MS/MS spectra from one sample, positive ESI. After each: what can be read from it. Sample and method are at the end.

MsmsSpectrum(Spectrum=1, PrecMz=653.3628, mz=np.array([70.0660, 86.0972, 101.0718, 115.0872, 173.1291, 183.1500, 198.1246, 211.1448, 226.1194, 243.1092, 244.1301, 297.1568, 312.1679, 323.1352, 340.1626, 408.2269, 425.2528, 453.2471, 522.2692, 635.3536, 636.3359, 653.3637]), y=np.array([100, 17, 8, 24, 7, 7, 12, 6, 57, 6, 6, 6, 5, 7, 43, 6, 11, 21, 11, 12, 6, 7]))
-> C29H49N8O9+; most likely C29H48N8O9 as [M+H]+. No structure assigned. Eluted at 9.5 min.
Fragment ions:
- 70.0660: C4H8N+
- 86.0972: C5H12N+
- 101.0718: C4H9N2O+
- 115.0872: C5H11N2O+
- 173.1291: C8H17N2O2+
- 183.1500: C10H19N2O+
- 198.1246: C9H16N3O2+
- 211.1448: C11H19N2O2+
- 226.1194: C10H16N3O3+
- 244.1301: C10H18N3O4+
- 297.1568: C13H21N4O4+
- 312.1679: C13H22N5O4+
- 323.1352: C13H23O9+
- 425.2528: C19H33N6O5+
- 453.2471: C20H33N6O6+
- 522.2692: C23H36N7O7+
- 635.3536: C29H47N8O8+
- 636.3359: C29H46N7O9+
- 653.3637: precursor

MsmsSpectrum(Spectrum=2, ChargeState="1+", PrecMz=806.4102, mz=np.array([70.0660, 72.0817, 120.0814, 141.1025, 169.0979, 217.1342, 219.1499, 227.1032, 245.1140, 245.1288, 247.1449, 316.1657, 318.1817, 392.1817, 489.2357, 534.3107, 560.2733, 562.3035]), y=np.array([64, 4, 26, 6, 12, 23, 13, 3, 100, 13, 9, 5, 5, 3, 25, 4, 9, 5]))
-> [M+H]+ of C41H55N7O10; probably CC(NC(=O)C(NC(=O)C(N)Cc1ccccc1)C(C)C)C(=O)N1CCCC1C(=O)NC(Cc1ccccc1)C(=O)N1CCCC1C(=O)NC(CCC(=O)O)C(=O)O or a near isomer. Eluted at 9.5 min.
Fragment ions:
- 70.0660: C4H8N+
- 120.0814: C8H10N+
- 141.1025: C7H13N2O+
- 169.0979: C8H13N2O2+
- 217.1342: C13H17N2O+
- 219.1499: C13H19N2O+
- 245.1140: C10H17N2O5+
- 245.1288: C14H17N2O2+
- 247.1449: C14H19N2O2+
- 318.1817: C17H24N3O3+
- 489.2357: C24H33N4O7+
- 560.2733: C27H38N5O8+
Possible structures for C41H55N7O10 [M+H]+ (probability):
- CC(NC(=O)C(NC(=O)C(N)Cc1ccccc1)C(C)C)C(=O)N1CCCC1C(=O)NC(Cc1ccccc1)C(=O)N1CCCC1C(=O)NC(CCC(=O)O)C(=O)O (0.74)
- none of these (0.26)

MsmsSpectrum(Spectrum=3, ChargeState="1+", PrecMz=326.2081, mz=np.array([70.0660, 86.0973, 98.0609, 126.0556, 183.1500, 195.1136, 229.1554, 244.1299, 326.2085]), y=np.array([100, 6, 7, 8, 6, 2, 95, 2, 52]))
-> [M+H]+ of C16H27N3O4; a weak lead is Pro-Pro-Ile, CCC(C)C(NC(=O)C1CCCN1C(=O)C1CCCN1)C(=O)O or something close to it. Eluted at 9.7 min.
Fragment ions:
- 70.0660: C4H8N+
- 86.0973: C5H12N+
- 98.0609: C5H8NO+
- 126.0556: C6H8NO2+
- 183.1500: C10H19N2O+
- 229.1554: C11H21N2O3+
- 326.2085: precursor
Possible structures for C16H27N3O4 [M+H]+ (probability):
- Pro-Pro-Ile, CCC(C)C(NC(=O)C1CCCN1C(=O)C1CCCN1)C(=O)O (0.05)
- Pro-Pro-Leu, CC(C)CC(NC(=O)C1CCCN1C(=O)C1CCCN1)C(=O)O (0.05)
- none of these (0.90)

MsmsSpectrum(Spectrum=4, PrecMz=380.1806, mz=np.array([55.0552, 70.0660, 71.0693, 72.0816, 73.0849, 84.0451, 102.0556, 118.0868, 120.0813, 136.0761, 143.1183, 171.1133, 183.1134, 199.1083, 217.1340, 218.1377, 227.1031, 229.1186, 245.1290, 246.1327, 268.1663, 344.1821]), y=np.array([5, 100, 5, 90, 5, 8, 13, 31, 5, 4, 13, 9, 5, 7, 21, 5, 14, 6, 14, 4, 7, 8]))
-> Low-mass fragments fit 171.1133 C8H15N2O2+, 143.1183 C7H15N2O+, 120.0813 C8H10N+, 118.0868 C5H12NO2+, 102.0556 C4H8NO2+, 84.0451 C4H6NO+. Eluted at 9.7 min.

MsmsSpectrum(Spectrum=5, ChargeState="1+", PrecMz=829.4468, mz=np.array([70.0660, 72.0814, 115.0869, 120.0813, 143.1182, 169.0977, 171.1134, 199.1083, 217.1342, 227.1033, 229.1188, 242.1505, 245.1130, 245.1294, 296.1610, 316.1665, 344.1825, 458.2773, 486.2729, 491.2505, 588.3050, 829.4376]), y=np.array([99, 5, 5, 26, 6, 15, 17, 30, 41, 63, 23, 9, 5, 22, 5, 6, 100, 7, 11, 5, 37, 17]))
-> Tentative composition C40H61N8O11+. Eluted at 9.8 min.
Fragment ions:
- 70.0660: C4H8N+
- 72.0814: C4H10N+
- 115.0869: C5H11N2O+
- 120.0813: C8H10N+
- 143.1182: C7H15N2O+
- 169.0977: C8H13N2O2+
- 171.1134: C8H15N2O2+
- 199.1083: C9H15N2O3+
- 217.1342: C13H17N2O+
- 227.1033: C10H15N2O4+
- 229.1188: C10H17N2O4+
- 242.1505: C11H20N3O3+
- 245.1294: C14H17N2O2+
- 296.1610: C14H22N3O4+
- 316.1665: C17H22N3O3+
- 344.1825: C15H26N3O6+
- 588.3050: C29H42N5O8+

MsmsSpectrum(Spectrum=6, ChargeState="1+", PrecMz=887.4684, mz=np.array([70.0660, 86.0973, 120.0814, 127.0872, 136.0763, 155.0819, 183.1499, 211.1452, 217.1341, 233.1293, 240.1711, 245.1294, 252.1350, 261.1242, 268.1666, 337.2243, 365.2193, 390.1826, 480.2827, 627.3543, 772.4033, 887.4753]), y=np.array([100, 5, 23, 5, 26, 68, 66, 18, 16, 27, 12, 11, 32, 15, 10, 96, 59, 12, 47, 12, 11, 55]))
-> Low-mass fragments fit 155.0819 C7H11N2O2+, 136.0763 C8H10NO+, 127.0872 C6H11N2O+, 120.0814 C8H10N+. Commonly read as 136.0763 (tyrosine immonium), 120.0814 (phenylalanine immonium), though other structures fit. Eluted at 9.8 min.

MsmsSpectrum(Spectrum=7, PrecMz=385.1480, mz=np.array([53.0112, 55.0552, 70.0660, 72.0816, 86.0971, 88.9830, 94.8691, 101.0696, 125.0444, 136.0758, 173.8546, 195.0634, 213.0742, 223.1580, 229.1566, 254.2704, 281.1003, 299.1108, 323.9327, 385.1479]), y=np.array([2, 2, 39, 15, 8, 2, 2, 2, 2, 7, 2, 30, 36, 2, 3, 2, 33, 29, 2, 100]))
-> Low-mass fragments fit 136.0758 C8H10NO+, 86.0971 C5H12N+. Commonly read as 136.0758 (tyrosine immonium), 86.0971 (leucine or isoleucine immonium), though other structures fit. Eluted at 9.9 min.

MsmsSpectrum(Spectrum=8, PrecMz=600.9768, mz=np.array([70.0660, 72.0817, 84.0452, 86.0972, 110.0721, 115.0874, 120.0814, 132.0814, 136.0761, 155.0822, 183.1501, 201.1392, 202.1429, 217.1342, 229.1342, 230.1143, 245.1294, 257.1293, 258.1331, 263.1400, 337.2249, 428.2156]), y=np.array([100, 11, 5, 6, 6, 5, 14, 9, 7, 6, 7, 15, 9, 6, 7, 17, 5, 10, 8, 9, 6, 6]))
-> Low-mass fragments fit 155.0822 C7H11N2O2+, 136.0761 C8H10NO+, 132.0814 C9H10N+, 120.0814 C8H10N+, 110.0721 C5H8N3+, 86.0972 C5H12N+. Eluted at 9.9 min.

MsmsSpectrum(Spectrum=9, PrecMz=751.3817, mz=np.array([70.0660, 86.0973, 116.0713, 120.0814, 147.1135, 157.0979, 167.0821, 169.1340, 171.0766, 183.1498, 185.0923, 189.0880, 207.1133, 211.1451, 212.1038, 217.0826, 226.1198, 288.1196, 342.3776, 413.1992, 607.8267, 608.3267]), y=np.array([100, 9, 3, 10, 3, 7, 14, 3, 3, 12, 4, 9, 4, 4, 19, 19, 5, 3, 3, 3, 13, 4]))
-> Low-mass fragments fit 167.0821 C8H11N2O2+, 157.0979 C7H13N2O2+, 120.0814 C8H10N+, 86.0973 C5H12N+. Eluted at 10.0 min.

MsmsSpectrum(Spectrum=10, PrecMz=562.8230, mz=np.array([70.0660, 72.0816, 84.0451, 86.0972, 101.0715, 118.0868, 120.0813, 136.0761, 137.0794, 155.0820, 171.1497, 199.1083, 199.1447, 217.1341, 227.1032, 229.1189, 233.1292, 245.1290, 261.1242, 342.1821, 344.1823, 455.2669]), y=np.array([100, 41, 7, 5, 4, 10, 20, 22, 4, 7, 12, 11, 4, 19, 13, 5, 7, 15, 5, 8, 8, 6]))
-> Low-mass fragments fit 171.1497 C9H19N2O+, 155.0820 C7H11N2O2+, 136.0761 C8H10NO+, 120.0813 C8H10N+, 118.0868 C5H12NO2+, 84.0451 C4H6NO+. Commonly read as 136.0761 (tyrosine immonium), 120.0813 (phenylalanine immonium), though other structures fit. Eluted at 10.0 min.

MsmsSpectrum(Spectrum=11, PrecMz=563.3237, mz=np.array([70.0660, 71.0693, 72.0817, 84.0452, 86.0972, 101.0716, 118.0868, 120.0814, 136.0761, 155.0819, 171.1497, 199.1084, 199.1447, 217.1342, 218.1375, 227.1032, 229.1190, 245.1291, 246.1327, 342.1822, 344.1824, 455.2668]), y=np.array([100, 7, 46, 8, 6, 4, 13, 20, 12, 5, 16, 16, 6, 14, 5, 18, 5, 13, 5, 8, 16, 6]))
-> Low-mass fragments fit 171.1497 C9H19N2O+, 136.0761 C8H10NO+, 120.0814 C8H10N+, 118.0868 C5H12NO2+, 86.0972 C5H12N+, 84.0452 C4H6NO+. Commonly read as 120.0814 (phenylalanine immonium), though other structures fit. Eluted at 10.0 min.

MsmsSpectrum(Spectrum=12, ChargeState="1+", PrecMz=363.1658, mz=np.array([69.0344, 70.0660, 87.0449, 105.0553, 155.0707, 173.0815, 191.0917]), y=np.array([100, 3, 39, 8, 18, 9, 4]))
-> Likely CC(O)CC(=O)OC(C)CC(=O)OC(C)CC(=O)OC(C)CC(=O)O (C16H26O9, [M+H]+). Likely class: Carboxylic acids and derivatives. Eluted at 10.0 min.
Fragment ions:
- 69.0344: C4H5O+
- 87.0449: C4H7O2+
- 105.0553: C4H9O3+
- 155.0707: C8H11O3+
- 173.0815: C8H13O4+
- 191.0917: C8H15O5+
Possible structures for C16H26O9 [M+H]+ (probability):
- CC(O)CC(=O)OC(C)CC(=O)OC(C)CC(=O)OC(C)CC(=O)O (0.72)
- none of these (0.28)

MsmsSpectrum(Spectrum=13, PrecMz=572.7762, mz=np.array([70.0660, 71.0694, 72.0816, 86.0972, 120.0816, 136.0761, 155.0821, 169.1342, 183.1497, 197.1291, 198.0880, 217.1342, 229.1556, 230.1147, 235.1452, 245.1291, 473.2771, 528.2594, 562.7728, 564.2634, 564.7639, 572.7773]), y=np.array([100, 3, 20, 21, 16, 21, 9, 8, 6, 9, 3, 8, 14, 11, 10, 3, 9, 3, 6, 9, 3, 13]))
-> Low-mass fragments fit 169.1342 C9H17N2O+, 155.0821 C7H11N2O2+, 136.0761 C8H10NO+, 120.0816 C8H10N+, 86.0972 C5H12N+. Commonly read as 136.0761 (tyrosine immonium), 120.0816 (phenylalanine immonium), 86.0972 (leucine or isoleucine immonium), though other structures fit. Eluted at 10.2 min.

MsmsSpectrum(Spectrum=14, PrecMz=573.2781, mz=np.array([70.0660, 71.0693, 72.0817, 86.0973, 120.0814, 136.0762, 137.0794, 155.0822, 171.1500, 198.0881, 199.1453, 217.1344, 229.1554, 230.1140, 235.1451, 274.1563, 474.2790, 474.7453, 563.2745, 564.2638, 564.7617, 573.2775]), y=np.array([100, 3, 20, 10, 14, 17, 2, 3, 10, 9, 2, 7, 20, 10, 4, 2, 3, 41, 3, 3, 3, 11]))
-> Low-mass fragments fit 171.1500 C9H19N2O+, 136.0762 C8H10NO+, 120.0814 C8H10N+, 86.0973 C5H12N+. Commonly read as 136.0762 (tyrosine immonium), though other structures fit. Eluted at 10.2 min.

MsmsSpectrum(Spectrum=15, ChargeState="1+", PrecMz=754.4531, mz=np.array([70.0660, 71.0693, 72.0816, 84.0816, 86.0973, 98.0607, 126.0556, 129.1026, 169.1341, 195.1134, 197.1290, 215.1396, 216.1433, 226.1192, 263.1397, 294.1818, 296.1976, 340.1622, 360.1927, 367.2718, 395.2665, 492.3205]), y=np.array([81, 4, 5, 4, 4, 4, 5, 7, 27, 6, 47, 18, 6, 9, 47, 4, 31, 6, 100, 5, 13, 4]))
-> C39H60N7O8+; most likely C39H59N7O8 as [M+H]+. No structure assigned. Likely class: Polypeptides. This scan alone may not settle the call. Eluted at 10.3 min.
Fragment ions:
- 70.0660: C4H8N+
- 72.0816: C4H10N+
- 84.0816: C5H10N+
- 86.0973: C5H12N+
- 98.0607: C5H8NO+
- 126.0556: C6H8NO2+
- 129.1026: C6H13N2O+
- 169.1341: C9H17N2O+
- 195.1134: C10H15N2O2+
- 197.1290: C10H17N2O2+
- 215.1396: C10H19N2O3+
- 226.1192: C10H16N3O3+
- 263.1397: C14H19N2O3+
- 296.1976: C15H26N3O3+
- 340.1622: C14H22N5O5+
- 360.1927: C19H26N3O4+
- 367.2718: C19H35N4O3+
- 492.3205: C25H42N5O5+
Possible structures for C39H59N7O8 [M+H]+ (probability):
- CC(C)C(NC(=O)C1CCCN1)C(=O)NC(C(=O)NC(C(=O)N1CCCC1C(=O)N1CCCC1C(=O)NC(Cc1ccccc1)C(=O)O)C(C)C)C(C)C (in silico) (0.07)
- CC(C)C(N)C(=O)N1CCCC1C(=O)NC(C(=O)NC(C(=O)N1CCCC1C(=O)N1CCCC1C(=O)NC(Cc1ccccc1)C(=O)O)C(C)C)C(C)C (in silico) (0.03)
- none of these (0.90)

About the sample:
Organism or sample type: Pseudomonas fluorescens
Mass spectrometer: Q Exactive
Preparation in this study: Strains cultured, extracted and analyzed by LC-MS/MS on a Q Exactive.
This injection: strain: FW300-N2E3
Dataset: Tiny Earth JGI strains Batch 1
